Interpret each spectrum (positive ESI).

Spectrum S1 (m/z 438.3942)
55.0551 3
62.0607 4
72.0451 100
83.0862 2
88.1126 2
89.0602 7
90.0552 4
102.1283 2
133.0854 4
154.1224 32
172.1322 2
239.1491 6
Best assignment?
Tentative composition C27H52NO3+. Confidence 0.60. Observed at 4.6 min. CE 40.
Fragment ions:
  154.1224: C9H16NO+
  72.0451: C3H6NO+

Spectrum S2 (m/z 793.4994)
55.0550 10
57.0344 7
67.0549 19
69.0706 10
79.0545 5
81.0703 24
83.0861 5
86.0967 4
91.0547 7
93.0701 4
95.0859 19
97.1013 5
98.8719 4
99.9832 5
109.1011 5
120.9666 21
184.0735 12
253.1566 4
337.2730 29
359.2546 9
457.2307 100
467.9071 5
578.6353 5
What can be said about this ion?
Ion formula C42H75NaO10P+; adduct and structure open. This ion alone may not settle the call. Observed at 4.2 min. CE 40.

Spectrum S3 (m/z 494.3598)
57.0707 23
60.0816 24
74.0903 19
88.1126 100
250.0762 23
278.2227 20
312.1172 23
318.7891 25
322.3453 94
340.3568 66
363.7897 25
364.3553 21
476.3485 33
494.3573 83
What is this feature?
Small ions: 88.1126 C5H14N+, 60.0816 C3H10N+, 57.0707 C4H9+. No formula scored well. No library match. Observed at 3.2 min. CE 40.

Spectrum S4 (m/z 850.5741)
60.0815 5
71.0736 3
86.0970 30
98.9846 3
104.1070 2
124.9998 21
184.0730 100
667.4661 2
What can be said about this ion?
Small ions: 86.0970 C5H12N+, 60.0815 C3H10N+. No formula scored well. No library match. Observed at 4.8 min. CE 40.

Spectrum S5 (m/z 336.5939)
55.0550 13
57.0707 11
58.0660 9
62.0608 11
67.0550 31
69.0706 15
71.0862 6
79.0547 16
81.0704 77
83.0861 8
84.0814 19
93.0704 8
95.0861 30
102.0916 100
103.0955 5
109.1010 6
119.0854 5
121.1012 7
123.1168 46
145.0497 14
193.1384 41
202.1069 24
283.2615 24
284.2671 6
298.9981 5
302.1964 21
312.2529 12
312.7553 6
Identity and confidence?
Small ions: 123.1168 C9H15+, 121.1012 C9H13+, 109.1010 C8H13+, 95.0861 C7H11+, 93.0704 C7H9+, 84.0814 C5H10N+, 83.0861 C6H11+, 81.0704 C6H9+, 79.0547 C6H7+, 71.0862 C5H11+, 69.0706 C5H9+, 67.0550 C5H7+, 62.0608 C2H8NO+, 58.0660 C3H8N+, 57.0707 C4H9+, 55.0550 C4H7+. No formula scored well. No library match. The spectrum may be mixed. Observed at 4.2 min. CE 40.

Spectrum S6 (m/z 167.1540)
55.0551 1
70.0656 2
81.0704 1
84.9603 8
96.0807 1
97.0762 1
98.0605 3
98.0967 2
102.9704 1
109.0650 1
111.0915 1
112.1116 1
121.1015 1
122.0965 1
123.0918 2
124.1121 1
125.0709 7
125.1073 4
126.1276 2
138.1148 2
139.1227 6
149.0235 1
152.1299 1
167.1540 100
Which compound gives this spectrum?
Ion formula C10H19N2+; adduct and structure open. Confidence 0.99. Observed at 5.1 min. CE 40.
Fragment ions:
  167.1540: C10H19N2+ (precursor)
  139.1227: C8H15N2+ (loss of C2H4)
  126.1276: C8H16N+ (loss of C2H3N)
  125.1073: C7H13N2+ (loss of C3H6)
  124.1121: C8H14N+ (loss of C2H5N)
  123.0918: C7H11N2+ (loss of C3H8)
  122.0965: C8H12N+ (loss of C2H7N)
  121.1015: C9H13+ (loss of CH6N2)
  112.1116: C7H14N+ (loss of C3H5N)
  111.0915: C6H11N2+ (loss of C4H8)
  98.0967: C6H12N+ (loss of C4H7N)
  97.0762: C5H9N2+ (loss of C5H10)
  96.0807: C6H10N+ (loss of C4H9N)
  81.0704: C6H9+ (loss of C4H10N2)
  70.0656: C4H8N+ (loss of C6H11N)
  55.0551: C4H7+

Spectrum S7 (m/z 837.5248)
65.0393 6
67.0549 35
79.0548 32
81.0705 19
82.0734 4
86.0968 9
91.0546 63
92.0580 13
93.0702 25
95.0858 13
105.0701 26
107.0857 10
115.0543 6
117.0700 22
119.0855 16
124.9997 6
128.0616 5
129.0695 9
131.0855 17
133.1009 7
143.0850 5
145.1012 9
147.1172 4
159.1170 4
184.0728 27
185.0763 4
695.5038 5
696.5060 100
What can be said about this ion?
Ion formula C49H75NO8P+; adduct and structure open. Likely class: Glycerophospholipids. The selected precursor is its M+1 isotope peak. Confidence 0.91. Observed at 5.0 min. CE 40.

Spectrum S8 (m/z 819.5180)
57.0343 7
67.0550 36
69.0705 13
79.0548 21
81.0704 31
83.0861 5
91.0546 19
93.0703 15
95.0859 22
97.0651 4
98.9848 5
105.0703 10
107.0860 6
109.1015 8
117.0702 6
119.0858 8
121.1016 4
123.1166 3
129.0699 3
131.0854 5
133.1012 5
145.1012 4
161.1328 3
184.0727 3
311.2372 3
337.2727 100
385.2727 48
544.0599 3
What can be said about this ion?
Tentative composition C46H76O10P+. Observed at 3.8 min. CE 40.
Fragment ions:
  337.2727: C21H37O3+
  145.1012: C11H13+
  133.1012: C10H13+
  131.0854: C10H11+
  121.1016: C9H13+
  119.0858: C9H11+
  117.0702: C9H9+
  109.1015: C8H13+
  107.0860: C8H11+
  105.0703: C8H9+
  98.9848: H4O4P+
  97.0651: C6H9O+
  95.0859: C7H11+
  93.0703: C7H9+
  91.0546: C7H7+
  83.0861: C6H11+
  81.0704: C6H9+
  79.0548: C6H7+
  69.0705: C5H9+
  67.0550: C5H7+
  57.0343: C3H5O+

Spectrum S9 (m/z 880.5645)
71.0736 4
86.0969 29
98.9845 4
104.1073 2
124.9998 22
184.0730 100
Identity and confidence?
A weak lead: PC 44:12, C52H80NO8P, [M+H]+. The selected precursor is its M+2 isotope peak. Confidence 0.63. The spectrum may be mixed. Observed at 5.2 min. CE 40.

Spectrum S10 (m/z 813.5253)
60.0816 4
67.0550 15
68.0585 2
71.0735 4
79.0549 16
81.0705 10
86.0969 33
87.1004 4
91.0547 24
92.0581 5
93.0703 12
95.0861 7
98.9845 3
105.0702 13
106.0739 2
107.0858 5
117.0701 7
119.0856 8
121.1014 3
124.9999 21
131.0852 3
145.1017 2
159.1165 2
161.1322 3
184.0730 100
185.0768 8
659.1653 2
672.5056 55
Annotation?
Ion formula C47H75NO8P+; adduct and structure open. Likely class: Glycerophospholipids. The selected precursor is its M+1 isotope peak. Confidence 0.97. Observed at 5.1 min. CE 40.

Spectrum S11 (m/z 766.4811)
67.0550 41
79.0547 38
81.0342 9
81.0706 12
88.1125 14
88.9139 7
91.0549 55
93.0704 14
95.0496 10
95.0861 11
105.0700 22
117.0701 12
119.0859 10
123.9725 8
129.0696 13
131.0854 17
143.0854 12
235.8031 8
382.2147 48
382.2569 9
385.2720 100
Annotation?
Small ions: 143.0854 C11H11+, 131.0854 C10H11+, 129.0696 C10H9+, 119.0859 C9H11+, 117.0701 C9H9+, 105.0700 C8H9+, 95.0861 C7H11+, 93.0704 C7H9+, 91.0549 C7H7+, 88.1125 C5H14N+, 81.0706 C6H9+, 81.0342 C5H5O+, 79.0547 C6H7+, 67.0550 C5H7+. No formula scored well. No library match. Observed at 4.2 min. CE 40.

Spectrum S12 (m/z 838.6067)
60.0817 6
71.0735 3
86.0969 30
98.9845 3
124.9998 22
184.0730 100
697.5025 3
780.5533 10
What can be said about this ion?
Small ions: 86.0969 C5H12N+, 60.0817 C3H10N+. No formula scored well. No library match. Observed at 4.9 min. CE 40.

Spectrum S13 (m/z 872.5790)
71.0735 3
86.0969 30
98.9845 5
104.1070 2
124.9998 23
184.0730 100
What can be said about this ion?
Tentative composition C50H83NO9P+. This ion alone may not settle the call. Confidence 0.77. Observed at 5.2 min. CE 40.
Fragment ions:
  124.9998: C2H6O4P+
  98.9845: H4O4P+
  86.0969: C5H12N+

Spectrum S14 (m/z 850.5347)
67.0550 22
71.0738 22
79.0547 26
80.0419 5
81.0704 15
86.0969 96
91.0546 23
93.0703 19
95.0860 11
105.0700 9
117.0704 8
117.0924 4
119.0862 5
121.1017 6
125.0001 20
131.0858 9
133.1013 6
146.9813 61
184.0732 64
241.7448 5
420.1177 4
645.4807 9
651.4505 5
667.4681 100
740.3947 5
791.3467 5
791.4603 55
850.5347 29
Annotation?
Likely formula C48H78NO8P ([M+Na]+, ion C48H78NNaO8P+). Likely class: Glycerophospholipids. Confidence 0.89. Observed at 4.4 min. CE 40.
Fragment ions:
  850.5347: C48H78NNaO8P+ (precursor)
  791.4603: C45H69NaO8P+ (loss of C3H9N)
  651.4505: C39H65NaO4P+
  146.9813: C2H5NaO4P+
  133.1013: C10H13+
  131.0858: C10H11+
  121.1017: C9H13+
  119.0862: C9H11+
  117.0924: C6H13O2+
  117.0704: C9H9+
  105.0700: C8H9+
  95.0860: C7H11+
  93.0703: C7H9+
  91.0546: C7H7+
  86.0969: C5H12N+
  81.0704: C6H9+
  79.0547: C6H7+
  67.0550: C5H7+

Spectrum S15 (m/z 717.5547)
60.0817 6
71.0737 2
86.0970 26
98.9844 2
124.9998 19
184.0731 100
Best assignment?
Tentative composition C39H78N2O7P+. Observed at 4.6 min. CE 40.
Fragment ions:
  124.9998: C2H6O4P+
  86.0970: C5H12N+
  60.0817: C3H10N+

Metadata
Source: Mus musculus
MS platform: Thermo Q Exactive Plus Orbitrap
Genotype: Fgf21 floxed control (wild type)
Treatment: transverse aortic constriction
Material: heart
Method: positive ion mode, reversed phase C18
Time: 2 weeks post-surgery
Sample: sample source: Heart
Study: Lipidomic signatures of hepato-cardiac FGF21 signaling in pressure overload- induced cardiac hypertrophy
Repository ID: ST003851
